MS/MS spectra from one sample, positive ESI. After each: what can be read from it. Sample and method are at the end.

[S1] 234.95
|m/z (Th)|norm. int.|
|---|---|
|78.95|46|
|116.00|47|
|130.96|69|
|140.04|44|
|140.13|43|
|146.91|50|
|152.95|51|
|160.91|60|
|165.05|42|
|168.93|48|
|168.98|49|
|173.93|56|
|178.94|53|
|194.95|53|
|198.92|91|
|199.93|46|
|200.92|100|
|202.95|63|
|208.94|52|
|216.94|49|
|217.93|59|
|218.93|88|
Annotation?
Likely inorganic or metal-containing ion. Elutes at 187 s.

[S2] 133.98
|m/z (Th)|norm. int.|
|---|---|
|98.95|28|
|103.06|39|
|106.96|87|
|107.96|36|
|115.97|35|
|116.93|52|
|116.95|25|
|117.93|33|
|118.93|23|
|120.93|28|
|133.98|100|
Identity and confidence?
Likely inorganic or metal-containing ion. Elutes at 121 s.

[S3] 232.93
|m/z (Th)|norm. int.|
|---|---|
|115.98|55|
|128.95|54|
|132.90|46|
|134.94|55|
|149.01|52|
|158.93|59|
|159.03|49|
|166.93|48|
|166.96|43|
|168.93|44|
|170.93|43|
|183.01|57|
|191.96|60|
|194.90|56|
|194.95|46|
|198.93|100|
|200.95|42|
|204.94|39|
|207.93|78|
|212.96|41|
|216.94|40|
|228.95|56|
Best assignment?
Likely inorganic or metal-containing ion. Elutes at 109 s.

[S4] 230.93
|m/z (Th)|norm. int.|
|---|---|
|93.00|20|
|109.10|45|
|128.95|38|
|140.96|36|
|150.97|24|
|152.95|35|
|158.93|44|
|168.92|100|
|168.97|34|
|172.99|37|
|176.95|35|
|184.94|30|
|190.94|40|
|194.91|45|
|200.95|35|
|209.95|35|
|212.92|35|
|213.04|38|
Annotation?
Likely inorganic or metal-containing ion. Elutes at 83 s.

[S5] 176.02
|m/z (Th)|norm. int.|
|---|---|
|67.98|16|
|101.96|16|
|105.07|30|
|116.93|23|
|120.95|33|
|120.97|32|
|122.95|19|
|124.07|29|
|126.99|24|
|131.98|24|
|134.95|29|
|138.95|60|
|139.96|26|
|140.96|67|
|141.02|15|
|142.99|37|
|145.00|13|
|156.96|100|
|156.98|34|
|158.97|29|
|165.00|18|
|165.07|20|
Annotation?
Likely inorganic or metal-containing ion. Elutes at 167 s.

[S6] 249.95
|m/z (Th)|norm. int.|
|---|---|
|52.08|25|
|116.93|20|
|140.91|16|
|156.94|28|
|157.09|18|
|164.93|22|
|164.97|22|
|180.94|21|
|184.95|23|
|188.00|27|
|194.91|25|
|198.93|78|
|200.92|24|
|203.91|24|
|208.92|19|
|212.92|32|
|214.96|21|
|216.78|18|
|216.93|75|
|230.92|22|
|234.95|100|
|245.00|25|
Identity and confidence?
Likely inorganic or metal-containing ion. Elutes at 145 s.

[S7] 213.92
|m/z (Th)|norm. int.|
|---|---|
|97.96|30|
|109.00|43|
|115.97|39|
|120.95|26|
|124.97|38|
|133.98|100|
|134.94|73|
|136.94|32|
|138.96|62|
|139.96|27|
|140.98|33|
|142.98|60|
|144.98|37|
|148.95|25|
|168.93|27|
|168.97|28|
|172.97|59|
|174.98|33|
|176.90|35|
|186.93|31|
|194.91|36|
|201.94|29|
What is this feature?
Likely inorganic or metal-containing ion. Elutes at 78 s.

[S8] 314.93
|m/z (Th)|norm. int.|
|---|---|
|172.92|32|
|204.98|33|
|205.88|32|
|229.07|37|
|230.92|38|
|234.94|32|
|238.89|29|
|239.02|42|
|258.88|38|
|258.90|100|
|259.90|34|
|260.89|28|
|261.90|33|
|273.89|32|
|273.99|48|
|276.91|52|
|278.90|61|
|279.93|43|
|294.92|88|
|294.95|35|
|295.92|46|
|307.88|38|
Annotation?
Likely inorganic or metal-containing ion. Elutes at 118 s.

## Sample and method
Species named by the depositors: Bryozoan and Tunicates
Instrument: maXis
Preparation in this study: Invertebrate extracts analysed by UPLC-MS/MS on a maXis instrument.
Study design: Extracts of bryozoan and tunicate invertebrates from a reef were profiled by UPLC-MS/MS for molecular networking.
Sample: material: invertebrate extract (bryozoan or tunicate); method: UPLC-MS/MS, maXis
Project: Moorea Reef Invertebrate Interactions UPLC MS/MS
Tags: SILAC, Yeast
